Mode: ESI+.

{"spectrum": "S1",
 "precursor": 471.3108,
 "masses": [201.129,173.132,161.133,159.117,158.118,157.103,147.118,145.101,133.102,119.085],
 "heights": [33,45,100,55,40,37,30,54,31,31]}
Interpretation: Likely formula C29H42O5 ([M+H]+, ion C29H43O5+). (p = 0.84). Retention time: 5.2 min.
Fragment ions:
- 119.085: C9H11+
- 133.102: C10H13+
- 145.101: C11H13+
- 147.118: C11H15+
- 159.117: C12H15+
- 161.133: C12H17+
- 173.132: C13H17+
- 201.129: C14H17O+

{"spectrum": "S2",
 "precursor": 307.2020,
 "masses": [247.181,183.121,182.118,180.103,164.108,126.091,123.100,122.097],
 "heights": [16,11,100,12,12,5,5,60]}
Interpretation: Ion formula probably C17H27N2O3+. (p = 0.51). Retention time: 5.1 min.
Fragment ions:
- 122.097: C8H12N+
- 126.091: C7H12NO+
- 164.108: C10H14NO+
- 180.103: C10H14NO2+
- 182.118: C10H16NO2+
- 247.181: C15H23N2O+ (C2H4O2 lost)

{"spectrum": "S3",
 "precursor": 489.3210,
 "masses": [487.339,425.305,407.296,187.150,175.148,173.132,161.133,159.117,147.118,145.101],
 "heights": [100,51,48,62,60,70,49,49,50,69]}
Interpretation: Ion formula probably C29H45O6+. This scan alone may not settle the call. (p = 0.77). Retention time: 5.8 min.
Fragment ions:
- 145.101: C11H13+
- 147.118: C11H15+
- 159.117: C12H15+
- 161.133: C12H17+
- 175.148: C13H19+
- 407.296: C28H39O2+ (CH6O4 lost)
- 425.305: C28H41O3+ (CH2O2 + H2O lost)

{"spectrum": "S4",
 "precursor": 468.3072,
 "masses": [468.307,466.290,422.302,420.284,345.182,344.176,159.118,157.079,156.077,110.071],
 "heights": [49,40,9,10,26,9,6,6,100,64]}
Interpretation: Ion formula probably C24H42N3O6+. (p = 0.64). Retention time: 4.6 min.
Fragment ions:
- 110.071: C5H8N3+
- 156.077: C6H10N3O2+
- 159.118: C12H15+
- 420.284: C23H38N3O4+ (CH4O2 lost)
- 422.302: C23H40N3O4+ (CH2O2 lost)
- 468.307: precursor

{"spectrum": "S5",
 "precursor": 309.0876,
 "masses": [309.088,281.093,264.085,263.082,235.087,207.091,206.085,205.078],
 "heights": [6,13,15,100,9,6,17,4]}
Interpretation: [M+H]+ of C17H12N2O4, probably Flazin, O=C(O)c1cc2c([nH]c3ccccc32)c(-c2ccc(CO)o2)n1. Likely class: Harmala alkaloids. (p = 0.81). Retention time: 4.9 min.
Candidates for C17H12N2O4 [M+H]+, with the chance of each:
- 0.81 Flazin, O=C(O)c1cc2c([nH]c3ccccc32)c(-c2ccc(CO)o2)n1
- 0.19 other
Fragment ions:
- 206.085: C14H10N2+•
- 207.091: C14H11N2+
- 235.087: C15H11N2O+ (C2H2O3 lost)
- 263.082: C16H11N2O2+ (CH2O2 lost)
- 281.093: C16H13N2O3+ (CO lost)
- 309.088: precursor

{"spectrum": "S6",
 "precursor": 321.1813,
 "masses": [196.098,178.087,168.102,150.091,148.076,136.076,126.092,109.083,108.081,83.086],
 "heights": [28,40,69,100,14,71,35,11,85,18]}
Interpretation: Likely formula C17H24N2O4 ([M+H]+, ion C17H25N2O4+). (p = 0.87). Retention time: 4.7 min.
Fragment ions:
- 83.086: C6H11+
- 108.081: C7H10N+
- 126.092: C7H12NO+
- 136.076: C8H10NO+
- 148.076: C9H10NO+
- 150.091: C9H12NO+
- 168.102: C9H14NO2+
- 178.087: C10H12NO2+
- 196.098: C10H14NO3+

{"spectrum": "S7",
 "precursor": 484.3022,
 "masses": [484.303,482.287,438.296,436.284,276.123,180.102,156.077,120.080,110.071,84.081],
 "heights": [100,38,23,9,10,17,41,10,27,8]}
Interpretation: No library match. Formula: undetermined. Losses from the precursor: CH2O2 to 438.296. Low-mass fragments fit 120.080 C8H10N+, 84.081 C5H10N+. Possible markers: 120.080 (phenylalanine immonium), 84.081 (lysine or pipecolate immonium). Retention time: 4.5 min.

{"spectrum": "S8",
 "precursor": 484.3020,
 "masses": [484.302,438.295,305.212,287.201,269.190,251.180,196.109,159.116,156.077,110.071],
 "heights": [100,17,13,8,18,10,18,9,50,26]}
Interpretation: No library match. Formula: undetermined. Losses from the precursor: CH2O2 to 438.295. Low-mass fragments fit 110.071 C5H8N3+. Possible markers: 110.071 (histidine immonium). Retention time: 4.7 min.

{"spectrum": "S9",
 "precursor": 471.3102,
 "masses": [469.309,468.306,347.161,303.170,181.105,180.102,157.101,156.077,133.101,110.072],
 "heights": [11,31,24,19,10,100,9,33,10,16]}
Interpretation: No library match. Formula: undetermined. Low-mass fragments fit 157.101 C12H13+, 133.101 C10H13+. Retention time: 4.8 min.

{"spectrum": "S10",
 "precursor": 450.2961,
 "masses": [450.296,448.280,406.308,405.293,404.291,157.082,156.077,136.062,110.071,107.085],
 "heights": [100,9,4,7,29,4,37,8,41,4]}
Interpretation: Likely formula C24H39N3O5 ([M+H]+, ion C24H40N3O5+). Likely class: Carboxylic acids and derivatives. (p = 0.76). Retention time: 4.9 min.
Fragment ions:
- 107.085: C8H11+
- 110.071: C5H8N3+
- 136.062: C7H8N2O+•
- 156.077: C6H10N3O2+
- 404.291: C23H38N3O3+ (CH2O2 lost)
- 406.308: C23H40N3O3+ (CO2 lost)
- 450.296: precursor

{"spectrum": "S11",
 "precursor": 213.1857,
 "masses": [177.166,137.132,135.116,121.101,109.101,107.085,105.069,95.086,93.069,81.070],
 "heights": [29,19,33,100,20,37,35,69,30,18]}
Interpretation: Likely formula C13H24O2 ([M+H]+, ion C13H25O2+). (p = 0.83). Retention time: 4.8 min.
Fragment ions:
- 81.070: C6H9+
- 93.069: C7H9+
- 95.086: C7H11+
- 105.069: C8H9+
- 107.085: C8H11+
- 109.101: C8H13+
- 135.116: C10H15+ (C3H10O2 lost)
- 137.132: C10H17+ (C3H8O2 lost)

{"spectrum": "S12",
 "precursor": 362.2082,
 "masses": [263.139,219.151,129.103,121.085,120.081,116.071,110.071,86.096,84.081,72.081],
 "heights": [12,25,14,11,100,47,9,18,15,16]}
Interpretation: Likely formula C19H27N3O4 ([M+H]+, ion C19H28N3O4+). (p = 0.76). Retention time: 3.8 min.
Candidates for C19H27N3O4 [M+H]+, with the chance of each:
- 0.21 Phe-Val-Pro, CC(C)C(NC(=O)C(N)Cc1ccccc1)C(=O)N1CCCC1C(=O)O
- 0.21 Val-Phe-Pro, CC(C)C(N)C(=O)NC(Cc1ccccc1)C(=O)N1CCCC1C(=O)O
- 0.05 CCCC(N)C(=O)NC(Cc1ccccc1)C(=O)N1CCCC1C(=O)O (in silico)
- 0.53 other
Fragment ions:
- 72.081: C4H10N+
- 84.081: C5H10N+
- 86.096: C5H12N+
- 110.071: C5H8N3+
- 116.071: C5H10NO2+
- 120.081: C8H10N+
- 129.103: C6H13N2O+
- 263.139: C14H19N2O3+ (C5H9NO lost)

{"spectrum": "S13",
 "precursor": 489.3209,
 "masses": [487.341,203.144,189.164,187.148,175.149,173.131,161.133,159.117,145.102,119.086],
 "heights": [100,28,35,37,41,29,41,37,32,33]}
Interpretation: Ion formula probably C29H45O6+. (p = 0.67). Retention time: 5.7 min.
Fragment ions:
- 119.086: C9H11+
- 145.102: C11H13+
- 159.117: C12H15+
- 161.133: C12H17+
- 187.148: C14H19+
- 189.164: C14H21+
- 203.144: C14H19O+

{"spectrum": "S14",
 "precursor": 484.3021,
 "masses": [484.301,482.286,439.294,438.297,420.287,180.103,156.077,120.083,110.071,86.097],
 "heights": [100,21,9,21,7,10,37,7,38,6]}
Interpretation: Ion formula probably C24H42N3O7+. (p = 0.66). Retention time: 4.5 min.
Fragment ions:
- 86.097: C5H12N+
- 110.071: C5H8N3+
- 156.077: C6H10N3O2+
- 420.287: C23H38N3O4+ (CH2O2 + H2O lost)
- 438.297: C23H40N3O5+ (CH2O2 lost)
- 484.301: precursor

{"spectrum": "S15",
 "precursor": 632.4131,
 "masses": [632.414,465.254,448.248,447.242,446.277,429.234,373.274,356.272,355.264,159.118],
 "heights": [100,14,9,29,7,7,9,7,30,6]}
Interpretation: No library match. Formula: undetermined. Low-mass fragments fit 159.118 C12H15+. Retention time: 5.6 min.

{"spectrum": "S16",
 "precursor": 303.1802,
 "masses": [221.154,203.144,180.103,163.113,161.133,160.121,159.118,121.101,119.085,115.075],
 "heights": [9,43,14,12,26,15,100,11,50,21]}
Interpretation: Likely formula C15H26O6 ([M+H]+, ion C15H27O6+). (p = 0.70). Retention time: 4.1 min.
Fragment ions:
- 115.075: C6H11O2+
- 119.085: C9H11+
- 121.101: C9H13+
- 159.118: C12H15+
- 161.133: C12H17+
- 163.113: C11H15O+
- 203.144: C14H19O+
- 221.154: C14H21O2+ (CH6O4 lost)

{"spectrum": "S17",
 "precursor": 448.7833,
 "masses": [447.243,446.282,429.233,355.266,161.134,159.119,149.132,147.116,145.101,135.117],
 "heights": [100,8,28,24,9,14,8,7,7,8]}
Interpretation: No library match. Formula: undetermined. Low-mass fragments fit 149.132 C11H17+, 147.116 C11H15+, 145.101 C11H13+, 135.117 C10H15+. Retention time: 5.6 min.

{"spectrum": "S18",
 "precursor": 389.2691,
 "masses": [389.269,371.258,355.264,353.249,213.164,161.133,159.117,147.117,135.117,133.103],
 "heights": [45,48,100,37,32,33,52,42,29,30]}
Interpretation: Composition C24H37O4+; not identified further. Likely class: Steroids and steroid derivatives. (p = 0.99). Retention time: 5.8 min.
Fragment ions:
- 135.117: C10H15+
- 147.117: C11H15+
- 159.117: C12H15+
- 161.133: C12H17+
- 213.164: C16H21+
- 353.249: C24H33O2+ (2 H2O lost)
- 371.258: C24H35O3+ (H2O lost)
- 389.269: precursor

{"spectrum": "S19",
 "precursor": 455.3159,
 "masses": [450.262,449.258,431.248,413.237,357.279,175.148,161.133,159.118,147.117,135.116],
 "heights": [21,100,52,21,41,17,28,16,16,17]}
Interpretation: Composition C29H43O4+; not identified further. This scan alone may not settle the call. Retention time: 6.0 min.

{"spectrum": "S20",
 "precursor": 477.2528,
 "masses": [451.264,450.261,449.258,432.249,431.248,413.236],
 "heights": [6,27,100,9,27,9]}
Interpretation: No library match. Formula: undetermined. Losses from the precursor: CO to 449.258, CH2O2 to 431.248. Retention time: 6.0 min.

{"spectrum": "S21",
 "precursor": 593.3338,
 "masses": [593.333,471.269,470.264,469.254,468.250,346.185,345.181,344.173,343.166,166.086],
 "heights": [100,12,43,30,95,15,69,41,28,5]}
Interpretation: [M+H]+ of C33H44N4O6; best candidate, uncertain: Urobilinogen, CCC1=C(C)C(Cc2[nH]c(Cc3[nH]c(CC4NC(=O)C(C)=C4CC)c(C)c3CCC(=O)O)c(CCC(=O)O)c2C)NC1=O. Likely class: Tetrapyrroles and derivatives. (p = 0.59). Retention time: 4.8 min.
Candidates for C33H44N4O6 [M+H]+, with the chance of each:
- 0.59 Urobilinogen, CCC1=C(C)C(Cc2[nH]c(Cc3[nH]c(CC4NC(=O)C(C)=C4CC)c(C)c3CCC(=O)O)c(CCC(=O)O)c2C)NC1=O
- 0.04 CCC=C(C)C(Cc1[nH]c(C=C2N=C(CC3NC(=O)C(C)=C3CC)C(C)=C2CCC(=O)O)c(CCC(=O)O)c1C)NC=O
- 0.04 CCC1=C(C)C(Cc2[nH]c(Cc3[nH]c(CC4NC(=O)C(CC)=C4C)c(C)c3CCC(=O)O)c(CCC(=O)O)c2C)NC1=O
- 0.33 other
Fragment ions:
- 166.086: C9H12NO2+
- 343.166: C19H23N2O4+
- 344.173: C19H24N2O4+•
- 345.181: C19H25N2O4+
- 468.250: C26H34N3O5+
- 470.264: C26H36N3O5+
- 593.333: precursor

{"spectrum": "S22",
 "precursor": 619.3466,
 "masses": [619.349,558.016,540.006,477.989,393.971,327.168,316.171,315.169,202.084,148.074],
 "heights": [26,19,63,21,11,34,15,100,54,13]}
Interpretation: [M+Na]+ of C33H48N4O6, probably Stercobilinogen, CCC1C(=O)NC(Cc2[nH]c(Cc3[nH]c(CC4NC(=O)C(C)C4CC)c(C)c3CCC(=O)O)c(CCC(=O)O)c2C)C1C. (p = 0.71). Retention time: 6.0 min.
Candidates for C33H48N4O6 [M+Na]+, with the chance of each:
- 0.71 Stercobilinogen, CCC1C(=O)NC(Cc2[nH]c(Cc3[nH]c(CC4NC(=O)C(C)C4CC)c(C)c3CCC(=O)O)c(CCC(=O)O)c2C)C1C
- 0.29 other
Fragment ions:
- 202.084: C10H13NNaO2+
- 619.349: precursor

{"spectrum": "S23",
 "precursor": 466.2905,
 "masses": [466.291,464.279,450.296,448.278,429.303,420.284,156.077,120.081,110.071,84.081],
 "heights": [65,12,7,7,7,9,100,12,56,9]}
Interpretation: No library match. Formula: undetermined. Low-mass fragments fit 120.081 C8H10N+, 84.081 C5H10N+. Retention time: 4.5 min.

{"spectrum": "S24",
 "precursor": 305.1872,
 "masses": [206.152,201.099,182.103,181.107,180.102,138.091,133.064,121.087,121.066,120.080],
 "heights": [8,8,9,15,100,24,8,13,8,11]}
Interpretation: Ion formula probably C17H25N2O3+. (p = 0.66). Retention time: 4.3 min.
Fragment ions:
- 120.080: C8H10N+
- 121.087: C5H13O3+
- 133.064: C9H9O+
- 138.091: C8H12NO+
- 180.102: C10H14NO2+

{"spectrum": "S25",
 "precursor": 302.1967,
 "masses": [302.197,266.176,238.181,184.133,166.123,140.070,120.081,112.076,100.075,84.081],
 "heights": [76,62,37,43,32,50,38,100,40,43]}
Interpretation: Ion formula probably C15H28NO5+. (p = 0.80). Retention time: 3.9 min.
Fragment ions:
- 84.081: C5H10N+
- 100.075: C5H10NO+
- 112.076: C6H10NO+
- 120.081: C8H10N+
- 140.070: C7H10NO2+
- 166.123: C10H16NO+
- 184.133: C10H18NO2+
- 238.181: C14H24NO2+ (CH2O2 + H2O lost)
- 266.176: C15H24NO3+ (2 H2O lost)
- 302.197: precursor

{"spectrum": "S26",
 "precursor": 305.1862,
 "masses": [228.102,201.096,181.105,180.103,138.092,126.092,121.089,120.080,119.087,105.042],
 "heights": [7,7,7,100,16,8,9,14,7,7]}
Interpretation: Likely formula C17H24N2O3 ([M+H]+, ion C17H25N2O3+). Retention time: 4.4 min.

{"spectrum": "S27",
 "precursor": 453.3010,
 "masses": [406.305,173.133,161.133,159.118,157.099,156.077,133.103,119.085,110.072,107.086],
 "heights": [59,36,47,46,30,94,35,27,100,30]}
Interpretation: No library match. Formula: undetermined. Low-mass fragments fit 173.133 C13H17+, 161.133 C12H17+, 159.118 C12H15+, 156.077 C6H10N3O2+, 119.085 C9H11+, 107.086 C8H11+. Retention time: 5.2 min.

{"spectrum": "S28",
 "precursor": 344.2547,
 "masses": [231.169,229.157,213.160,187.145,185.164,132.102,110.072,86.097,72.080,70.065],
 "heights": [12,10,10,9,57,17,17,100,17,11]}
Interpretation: Ion formula probably C17H34N3O4+. (p = 0.69). Retention time: 4.1 min.
Candidates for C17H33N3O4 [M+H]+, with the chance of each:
- 0.10 Leu-Val-Ile, CCC(C)C(NC(=O)C(NC(=O)C(N)CC(C)C)C(C)C)C(=O)O
- 0.06 Ile-Val-Leu, CCC(C)C(N)C(=O)NC(C(=O)NC(CC(C)C)C(=O)O)C(C)C
- 0.06 Leu-Val-Leu, CC(C)CC(N)C(=O)NC(C(=O)NC(CC(C)C)C(=O)O)C(C)C
- 0.05 Ile-Val-Ile, CCC(C)C(N)C(=O)NC(C(=O)NC(C(=O)O)C(C)CC)C(C)C
- 0.73 other
Fragment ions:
- 70.065: C4H8N+
- 72.080: C4H10N+
- 86.097: C5H12N+
- 110.072: C5H8N3+
- 132.102: C6H14NO2+
- 185.164: C10H21N2O+
- 187.145: C9H19N2O2+
- 213.160: C11H21N2O2+
- 229.157: C14H19N3+•

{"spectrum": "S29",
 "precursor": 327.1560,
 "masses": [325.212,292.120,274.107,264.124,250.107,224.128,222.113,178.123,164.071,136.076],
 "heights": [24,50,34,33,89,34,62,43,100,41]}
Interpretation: Ion formula probably C15H23N2O6+. (p = 0.77). Retention time: 4.0 min.
Fragment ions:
- 136.076: C8H10NO+
- 164.071: C9H10NO2+
- 178.123: C11H16NO+
- 222.113: C12H16NO3+
- 224.128: C12H18NO3+
- 250.107: C13H16NO4+ (C2H7NO2 lost)
- 264.124: C14H18NO4+ (CH5NO2 lost)
- 274.107: C15H16NO4+ (2 H2O + NH3 lost)
- 292.120: C15H18NO5+ (H2O + NH3 lost)

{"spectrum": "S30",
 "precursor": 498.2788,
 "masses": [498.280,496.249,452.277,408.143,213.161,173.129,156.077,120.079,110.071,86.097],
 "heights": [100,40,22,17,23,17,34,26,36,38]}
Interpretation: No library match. Formula: undetermined. Low-mass fragments fit 156.077 C6H10N3O2+, 110.071 C5H8N3+, 86.097 C5H12N+. Possible markers: 110.071 (histidine immonium), 86.097 (leucine or isoleucine immonium). Retention time: 4.1 min.

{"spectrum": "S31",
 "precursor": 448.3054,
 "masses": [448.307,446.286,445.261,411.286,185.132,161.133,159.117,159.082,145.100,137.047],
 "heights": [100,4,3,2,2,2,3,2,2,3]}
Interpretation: Ion formula probably C26H42NO5+. (p = 0.68). Retention time: 5.3 min.
Fragment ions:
- 137.047: C7H7NO2+•
- 159.082: C11H11O+
- 159.117: C12H15+
- 161.133: C12H17+
- 185.132: C14H17+
- 448.307: precursor

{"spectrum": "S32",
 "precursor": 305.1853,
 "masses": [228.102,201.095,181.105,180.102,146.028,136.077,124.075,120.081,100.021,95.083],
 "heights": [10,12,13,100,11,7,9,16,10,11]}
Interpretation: Likely formula C17H24N2O3 ([M+H]+, ion C17H25N2O3+). This scan alone may not settle the call. (p = 0.71). Retention time: 4.4 min.
Fragment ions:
- 120.081: C8H10N+
- 124.075: C7H10NO+
- 136.077: C8H10NO+
- 180.102: C10H14NO2+
- 228.102: C14H14NO2+ (C3H11NO lost)

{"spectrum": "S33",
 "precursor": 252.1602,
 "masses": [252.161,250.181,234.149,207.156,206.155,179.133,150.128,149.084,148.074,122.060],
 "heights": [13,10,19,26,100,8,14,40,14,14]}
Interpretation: Likely formula C14H21NO3 ([M+H]+, ion C14H22NO3+). This scan alone may not settle the call. (p = 0.74). Retention time: 4.2 min.
Fragment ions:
- 122.060: C7H8NO+
- 149.084: C9H11NO+•
- 150.128: C10H16N+
- 206.155: C13H20NO+ (CH2O2 lost)
- 234.149: C14H20NO2+ (H2O lost)
- 252.161: precursor

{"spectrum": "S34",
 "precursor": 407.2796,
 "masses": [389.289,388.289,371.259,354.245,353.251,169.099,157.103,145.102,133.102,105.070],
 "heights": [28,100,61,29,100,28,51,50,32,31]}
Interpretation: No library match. Formula: undetermined. Losses from the precursor: 2 H2O to 371.259. Low-mass fragments fit 145.102 C11H13+, 133.102 C10H13+, 105.070 C8H9+. Retention time: 4.7 min.

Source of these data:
Species: Rattus norvegicus
Mass spectrometer: impact
Study design: Untargeted LC-MS/MS metabolomics of rat cecal contents arranged in a 96-deep-well plate, with blank wells interleaved between samples.
Method: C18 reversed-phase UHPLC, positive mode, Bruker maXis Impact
Material: cecal content
